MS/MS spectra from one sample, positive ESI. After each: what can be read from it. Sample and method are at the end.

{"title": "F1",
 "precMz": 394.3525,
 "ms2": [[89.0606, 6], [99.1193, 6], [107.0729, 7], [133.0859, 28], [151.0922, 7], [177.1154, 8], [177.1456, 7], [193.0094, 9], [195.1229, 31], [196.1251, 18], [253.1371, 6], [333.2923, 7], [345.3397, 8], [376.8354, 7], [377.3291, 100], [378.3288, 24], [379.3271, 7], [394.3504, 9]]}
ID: Tentative composition C21H48NO5+. Another ion of the same compound would help confirm this. It comes off at 414 s.

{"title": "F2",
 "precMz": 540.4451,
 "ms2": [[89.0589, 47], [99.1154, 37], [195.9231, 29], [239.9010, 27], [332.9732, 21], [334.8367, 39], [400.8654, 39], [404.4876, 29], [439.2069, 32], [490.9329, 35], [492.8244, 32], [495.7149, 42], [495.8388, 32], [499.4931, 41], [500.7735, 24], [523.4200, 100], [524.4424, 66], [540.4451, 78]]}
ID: Neutral losses: NH3 to 523.4200. Formula: undetermined. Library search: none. It comes off at 429 s.

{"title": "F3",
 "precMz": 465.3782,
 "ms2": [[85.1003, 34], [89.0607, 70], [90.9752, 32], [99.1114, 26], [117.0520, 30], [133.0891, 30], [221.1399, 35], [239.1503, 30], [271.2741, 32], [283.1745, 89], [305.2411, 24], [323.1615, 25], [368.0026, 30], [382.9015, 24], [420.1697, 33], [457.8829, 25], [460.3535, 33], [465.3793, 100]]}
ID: Fragment formulas: 283.1745 C12H27O7+, 85.1003 C6H13+. Tentative composition C25H53O7+. Much of the strong signal is not assigned to this ion. It comes off at 416 s.

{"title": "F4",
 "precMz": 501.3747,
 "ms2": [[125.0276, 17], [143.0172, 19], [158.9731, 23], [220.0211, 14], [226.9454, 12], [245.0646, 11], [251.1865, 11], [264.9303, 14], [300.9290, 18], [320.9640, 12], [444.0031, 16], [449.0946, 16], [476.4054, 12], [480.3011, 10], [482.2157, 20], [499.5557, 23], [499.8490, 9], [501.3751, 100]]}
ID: Tentative composition C26H54NaO7+. Another ion of the same compound would help confirm this. Much of the strong signal is not assigned to this ion. It comes off at 424 s.

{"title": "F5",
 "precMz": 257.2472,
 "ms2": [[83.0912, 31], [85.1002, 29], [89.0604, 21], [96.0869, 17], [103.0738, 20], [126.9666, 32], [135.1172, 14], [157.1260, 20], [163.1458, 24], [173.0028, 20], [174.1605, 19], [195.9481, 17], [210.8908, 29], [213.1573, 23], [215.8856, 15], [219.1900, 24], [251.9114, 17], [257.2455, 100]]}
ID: Fragments: 135.1172 C10H15+, 103.0738 C5H11O2+, 85.1002 C6H13+. Tentative composition C16H33O2+. It comes off at 474 s.

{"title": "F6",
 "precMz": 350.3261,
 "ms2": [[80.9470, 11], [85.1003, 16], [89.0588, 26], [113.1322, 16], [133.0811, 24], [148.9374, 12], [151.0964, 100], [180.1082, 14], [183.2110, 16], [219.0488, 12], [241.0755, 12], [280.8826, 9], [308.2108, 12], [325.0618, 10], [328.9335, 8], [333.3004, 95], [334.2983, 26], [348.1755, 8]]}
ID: Neutral losses: NH3 to 333.3004. [M+NH4]+ of C19H40O4; a weak lead is 2-[2-(2-tridecoxyethoxy)ethoxy]ethanol, CCCCCCCCCCCCCOCCOCCOCCO or something close to it. This scan alone may not settle the call. It comes off at 412 s.
Possible structures for C19H40O4 [M+NH4]+ (probability): 2-[2-(2-tridecoxyethoxy)ethoxy]ethanol, CCCCCCCCCCCCCOCCOCCOCCO: 0.64; something else: 0.36

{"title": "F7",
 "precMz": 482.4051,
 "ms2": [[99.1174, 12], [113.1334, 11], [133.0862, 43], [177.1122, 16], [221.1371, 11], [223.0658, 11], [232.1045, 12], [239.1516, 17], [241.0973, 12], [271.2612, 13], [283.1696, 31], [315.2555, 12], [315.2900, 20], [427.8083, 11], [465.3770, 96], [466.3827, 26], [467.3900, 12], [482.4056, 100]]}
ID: Neutral losses: NH3 to 465.3770. Ion formula C25H56NO7+; adduct and structure open. This scan alone may not settle the call. It comes off at 409 s.

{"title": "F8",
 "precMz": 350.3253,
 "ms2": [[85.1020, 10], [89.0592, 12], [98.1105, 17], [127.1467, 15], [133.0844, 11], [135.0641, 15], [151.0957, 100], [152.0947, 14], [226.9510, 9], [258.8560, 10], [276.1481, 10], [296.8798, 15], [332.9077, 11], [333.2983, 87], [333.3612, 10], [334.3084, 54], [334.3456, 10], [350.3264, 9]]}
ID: Neutral losses: NH3 to 333.2983. [M+NH4]+ of C19H40O4; a weak lead is 2-[2-(2-tridecoxyethoxy)ethoxy]ethanol, CCCCCCCCCCCCCOCCOCCOCCO or something close to it. This scan alone may not settle the call. It comes off at 413 s.
Possible structures for C19H40O4 [M+NH4]+ (probability): 2-[2-(2-tridecoxyethoxy)ethoxy]ethanol, CCCCCCCCCCCCCOCCOCCOCCO: 0.64; something else: 0.36

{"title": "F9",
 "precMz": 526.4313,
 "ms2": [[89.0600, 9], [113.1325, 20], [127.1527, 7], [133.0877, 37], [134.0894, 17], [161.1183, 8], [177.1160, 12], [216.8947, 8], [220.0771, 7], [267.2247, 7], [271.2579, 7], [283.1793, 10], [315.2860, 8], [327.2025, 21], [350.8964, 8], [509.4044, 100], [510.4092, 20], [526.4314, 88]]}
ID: Neutral losses: NH3 to 509.4044. Tentative composition C27H60NO8+. The call may need more than this one scan. It comes off at 409 s.

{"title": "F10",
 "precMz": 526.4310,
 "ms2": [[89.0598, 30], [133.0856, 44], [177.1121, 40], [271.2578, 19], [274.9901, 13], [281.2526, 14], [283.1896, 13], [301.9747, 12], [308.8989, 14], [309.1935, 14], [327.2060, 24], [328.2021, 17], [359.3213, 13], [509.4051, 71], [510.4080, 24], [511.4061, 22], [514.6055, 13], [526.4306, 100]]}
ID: Neutral losses: NH3 to 509.4051. Tentative composition C27H60NO8+. The call may need more than this one scan. It comes off at 408 s.

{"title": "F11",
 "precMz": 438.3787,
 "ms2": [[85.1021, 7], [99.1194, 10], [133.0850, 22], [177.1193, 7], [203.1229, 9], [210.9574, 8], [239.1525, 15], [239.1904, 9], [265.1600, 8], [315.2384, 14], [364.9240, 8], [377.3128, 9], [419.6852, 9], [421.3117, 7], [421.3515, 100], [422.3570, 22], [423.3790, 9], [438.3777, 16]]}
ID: Neutral losses: NH3 to 421.3515. Likely formula C23H48O6 ([M+NH4]+, ion C23H52NO6+). Likely class: Organooxygen compounds. This scan alone may not settle the call. It comes off at 410 s.
Possible structures for C23H48O6 [M+NH4]+ (probability): 2-[2-[2-[2-(2-tridecoxyethoxy)ethoxy]ethoxy]ethoxy]ethanol, CCCCCCCCCCCCCOCCOCCOCCOCCOCCO: 0.34; CCCCCCCCCCC(C)COCCOCCOCCOCCOCCO (in silico): 0.03; something else: 0.63

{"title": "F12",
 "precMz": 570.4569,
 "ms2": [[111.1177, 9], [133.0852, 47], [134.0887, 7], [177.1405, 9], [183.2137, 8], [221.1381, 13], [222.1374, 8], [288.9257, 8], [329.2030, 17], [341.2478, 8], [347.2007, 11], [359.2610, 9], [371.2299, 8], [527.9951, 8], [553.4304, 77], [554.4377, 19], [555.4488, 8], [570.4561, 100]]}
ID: Neutral losses: NH3 to 553.4304. Formula: undetermined. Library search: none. It comes off at 407 s.

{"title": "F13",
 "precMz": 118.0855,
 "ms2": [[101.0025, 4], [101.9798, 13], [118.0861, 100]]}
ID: Tentative composition C5H12NO2+. This scan alone may not settle the call. It comes off at 437 s.

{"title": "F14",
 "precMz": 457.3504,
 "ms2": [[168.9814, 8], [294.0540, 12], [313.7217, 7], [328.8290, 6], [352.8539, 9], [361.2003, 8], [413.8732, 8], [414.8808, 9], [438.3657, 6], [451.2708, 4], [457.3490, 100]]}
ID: Tentative composition C24H50NaO6+. Another ion of the same compound would help confirm this. It comes off at 429 s.

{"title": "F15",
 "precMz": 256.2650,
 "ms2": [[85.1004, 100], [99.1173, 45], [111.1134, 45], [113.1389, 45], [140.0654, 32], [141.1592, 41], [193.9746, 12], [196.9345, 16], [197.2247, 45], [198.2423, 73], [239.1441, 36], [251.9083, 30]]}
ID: Ion formula C16H34NO+; adduct and structure open. This scan alone may not settle the call. Much of the strong signal is not assigned to this ion. It comes off at 457 s.

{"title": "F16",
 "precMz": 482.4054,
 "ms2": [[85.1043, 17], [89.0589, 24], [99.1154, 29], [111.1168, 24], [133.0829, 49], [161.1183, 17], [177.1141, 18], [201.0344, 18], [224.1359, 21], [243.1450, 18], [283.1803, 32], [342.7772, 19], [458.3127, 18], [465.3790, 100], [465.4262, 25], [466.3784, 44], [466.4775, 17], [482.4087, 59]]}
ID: Neutral losses: NH3 to 465.3790. Ion formula C25H56NO7+; adduct and structure open. This scan alone may not settle the call. Much of the strong signal is not assigned to this ion. It comes off at 408 s.

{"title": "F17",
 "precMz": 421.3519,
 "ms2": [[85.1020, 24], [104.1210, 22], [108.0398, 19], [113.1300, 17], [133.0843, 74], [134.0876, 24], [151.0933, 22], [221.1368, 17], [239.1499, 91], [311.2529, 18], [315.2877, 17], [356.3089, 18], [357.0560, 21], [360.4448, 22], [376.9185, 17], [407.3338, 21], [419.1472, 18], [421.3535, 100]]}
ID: Main product ions: 407.3338 C22H47O6+, 315.2877 C19H39O3+, 239.1499 C10H23O6+, 85.1020 C6H13+. Likely formula C23H48O6 ([M+H]+, ion C23H49O6+). Much of the strong signal is not assigned to this ion. It comes off at 415 s.

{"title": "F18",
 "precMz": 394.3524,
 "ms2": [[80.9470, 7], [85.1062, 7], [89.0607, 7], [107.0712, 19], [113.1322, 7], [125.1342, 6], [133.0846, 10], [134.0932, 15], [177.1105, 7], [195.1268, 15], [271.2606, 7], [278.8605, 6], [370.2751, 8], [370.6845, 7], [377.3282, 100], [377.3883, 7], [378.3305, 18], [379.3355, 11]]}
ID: Likely formula C21H44O5 ([M+NH4]+, ion C21H48NO5+). Likely class: Organooxygen compounds. This scan alone may not settle the call. It comes off at 412 s.
Possible structures for C21H44O5 [M+NH4]+ (probability): 2-[2-[2-(2-tridecoxyethoxy)ethoxy]ethoxy]ethanol, CCCCCCCCCCCCCOCCOCCOCCOCCO: 0.21; 2-[2-[2-[2-(11-methyldodecoxy)ethoxy]ethoxy]ethoxy]ethanol, CC(C)CCCCCCCCCCOCCOCCOCCOCCO: 0.09; CCCCCCCCCC(C)CCOCCOCCOCCOCCO (in silico): 0.03; something else: 0.67

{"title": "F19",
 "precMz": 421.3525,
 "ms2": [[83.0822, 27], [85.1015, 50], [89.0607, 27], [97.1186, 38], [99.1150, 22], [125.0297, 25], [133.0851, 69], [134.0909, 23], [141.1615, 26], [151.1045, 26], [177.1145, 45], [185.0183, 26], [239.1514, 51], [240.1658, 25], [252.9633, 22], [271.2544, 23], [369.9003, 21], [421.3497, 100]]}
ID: Likely formula C23H48O6 ([M+H]+, ion C23H49O6+). Much of the strong signal is not assigned to this ion. It comes off at 412 s.

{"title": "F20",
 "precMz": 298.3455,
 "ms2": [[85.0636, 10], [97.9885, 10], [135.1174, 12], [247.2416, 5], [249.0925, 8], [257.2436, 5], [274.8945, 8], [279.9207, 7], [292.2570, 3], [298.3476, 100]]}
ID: Tentative composition C20H44N+. This scan alone may not settle the call. It comes off at 419 s.

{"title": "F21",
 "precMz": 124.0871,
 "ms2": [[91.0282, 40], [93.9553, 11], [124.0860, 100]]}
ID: Tentative composition C6H10N3+. This scan alone may not settle the call. It comes off at 475 s.

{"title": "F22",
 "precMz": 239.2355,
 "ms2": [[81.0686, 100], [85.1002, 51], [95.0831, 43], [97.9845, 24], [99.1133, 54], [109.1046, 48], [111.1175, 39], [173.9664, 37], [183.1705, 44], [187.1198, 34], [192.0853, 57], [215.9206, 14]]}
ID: Ion formula C16H31O+; adduct and structure open. This scan alone may not settle the call. Much of the strong signal is not assigned to this ion. It comes off at 475 s.

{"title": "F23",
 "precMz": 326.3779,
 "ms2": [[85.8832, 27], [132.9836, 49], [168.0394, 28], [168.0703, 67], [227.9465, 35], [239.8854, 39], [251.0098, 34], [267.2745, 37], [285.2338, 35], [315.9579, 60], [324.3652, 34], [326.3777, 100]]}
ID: Tentative composition C22H48N+. Much of the strong signal is not assigned to this ion. It comes off at 446 s.

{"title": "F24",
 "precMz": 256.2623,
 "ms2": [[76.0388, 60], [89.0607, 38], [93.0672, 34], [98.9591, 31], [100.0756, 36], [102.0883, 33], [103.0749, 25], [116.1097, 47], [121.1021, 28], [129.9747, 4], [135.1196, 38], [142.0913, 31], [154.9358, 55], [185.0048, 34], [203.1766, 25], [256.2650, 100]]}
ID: Formula: undetermined. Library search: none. It comes off at 440 s.

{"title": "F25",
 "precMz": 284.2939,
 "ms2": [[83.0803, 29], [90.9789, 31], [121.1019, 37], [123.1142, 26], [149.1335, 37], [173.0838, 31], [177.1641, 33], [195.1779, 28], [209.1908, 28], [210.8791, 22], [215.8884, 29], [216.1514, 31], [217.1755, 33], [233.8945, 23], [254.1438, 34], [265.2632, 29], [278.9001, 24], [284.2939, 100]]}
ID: Tentative composition C18H38NO+. This scan alone may not settle the call. Much of the strong signal is not assigned to this ion. It comes off at 482 s.

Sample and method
Source given for the study: Homo sapiens
Acquired on: maXis
Method: UPLC-Q-TOF maXis positive mode
Material: personal beauty product
Title: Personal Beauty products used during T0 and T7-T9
